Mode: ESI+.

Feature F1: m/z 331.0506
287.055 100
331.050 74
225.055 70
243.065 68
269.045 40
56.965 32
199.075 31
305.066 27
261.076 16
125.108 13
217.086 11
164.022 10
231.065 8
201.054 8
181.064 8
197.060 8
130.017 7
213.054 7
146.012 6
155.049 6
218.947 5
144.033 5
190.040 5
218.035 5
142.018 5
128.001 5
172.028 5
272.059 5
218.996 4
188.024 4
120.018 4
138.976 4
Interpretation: Probably not a sample metabolite as such: calcium adduct ion, CaC15H15O6+. RT 20 s.

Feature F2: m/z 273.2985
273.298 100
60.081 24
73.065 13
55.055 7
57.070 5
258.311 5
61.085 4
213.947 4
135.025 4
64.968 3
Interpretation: Low-mass fragments fit 73.065 C4H9O+, 60.081 C3H10N+, 57.070 C4H9+, 55.055 C4H7+. Formula: undetermined. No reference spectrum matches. RT 333 s.

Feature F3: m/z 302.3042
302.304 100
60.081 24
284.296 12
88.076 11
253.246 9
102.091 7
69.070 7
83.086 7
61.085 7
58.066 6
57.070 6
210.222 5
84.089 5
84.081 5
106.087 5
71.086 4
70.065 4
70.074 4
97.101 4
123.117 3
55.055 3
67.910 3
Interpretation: Ranked ion formulas (unconfirmed): C18H40NO2+ (score 0.82, explains 76%). The first would be C18H39NO2 as [M+H]+. Under C18H40NO2+: assigned ions: 284.296 C18H38NO+, 123.117 C9H15+, 106.087 C4H12NO2+, 102.091 C5H12NO+, 97.101 C7H13+, 88.076 C4H10NO+, 84.081 C5H10N+, 83.086 C6H11+, 71.086 C5H11+, 70.065 C4H8N+, 69.070 C5H9+, 60.081 C3H10N+, 58.066 C3H8N+, 57.070 C4H9+, 55.055 C4H7+. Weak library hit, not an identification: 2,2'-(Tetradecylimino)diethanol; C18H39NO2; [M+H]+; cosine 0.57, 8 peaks. RT 341 s.

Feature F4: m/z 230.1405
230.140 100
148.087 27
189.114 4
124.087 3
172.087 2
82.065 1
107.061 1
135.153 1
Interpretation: [M+H]+ of C12H15N5; best candidate, uncertain: Cc1cc(Nc2cc(C)nc(C)n2)nc(C)n1. Likely class: Diazines. RT 707 s.
Candidates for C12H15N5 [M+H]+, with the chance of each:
59% Cc1cc(Nc2cc(C)nc(C)n2)nc(C)n1
5% Cc1cc(C)nc(Nc2nc(C)cc(C)n2)n1
36% not listed
Annotated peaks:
82.065 = C5H8N+
124.087 = C6H10N3+
148.087 = C8H10N3+ (loss of C4H6N2)
172.087 = C10H10N3+ (loss of C2H6N2)
189.114 = C10H13N4+ (loss of C2H3N)
230.140 = C12H16N5+ precursor

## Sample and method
Source given for the study: environmental samples
Mass spectrometer: Q Exactive
Method: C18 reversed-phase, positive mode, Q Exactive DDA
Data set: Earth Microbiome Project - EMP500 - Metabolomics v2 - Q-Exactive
